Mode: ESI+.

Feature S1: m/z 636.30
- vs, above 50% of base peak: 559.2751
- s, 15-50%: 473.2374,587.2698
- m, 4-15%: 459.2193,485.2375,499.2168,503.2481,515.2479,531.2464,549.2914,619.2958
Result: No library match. Formula: undetermined. Elutes at 8.1 min.

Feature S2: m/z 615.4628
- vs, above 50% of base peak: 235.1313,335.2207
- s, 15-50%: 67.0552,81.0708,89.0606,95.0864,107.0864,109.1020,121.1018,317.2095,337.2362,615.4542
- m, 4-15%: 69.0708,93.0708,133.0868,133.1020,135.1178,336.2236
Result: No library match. Formula: undetermined. Small ions: 109.1020 C8H13+, 107.0864 C8H11+, 95.0864 C7H11+, 93.0708 C7H9+, 89.0606 C4H9O2+, 81.0708 C6H9+, 69.0708 C5H9+, 67.0552 C5H7+. Commonly read as 89.0606 (polyethylene glycol unit), though other structures fit. Elutes at 8.2 min.

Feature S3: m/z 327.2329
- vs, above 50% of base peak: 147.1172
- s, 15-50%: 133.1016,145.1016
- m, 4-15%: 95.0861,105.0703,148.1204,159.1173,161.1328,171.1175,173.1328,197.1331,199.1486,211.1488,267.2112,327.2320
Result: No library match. Formula: undetermined. Small ions: 173.1328 C13H17+, 161.1328 C12H17+, 159.1173 C12H15+, 145.1016 C11H13+, 95.0861 C7H11+. Elutes at 8.2 min.

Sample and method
Source: Euphorbiaceae
Instrument: Q-Exactive Plus
Preparation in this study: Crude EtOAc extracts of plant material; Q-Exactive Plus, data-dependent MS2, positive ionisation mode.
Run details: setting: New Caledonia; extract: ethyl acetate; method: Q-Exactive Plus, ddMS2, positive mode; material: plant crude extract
Study: New Caledonian Euphorbiaceae part1
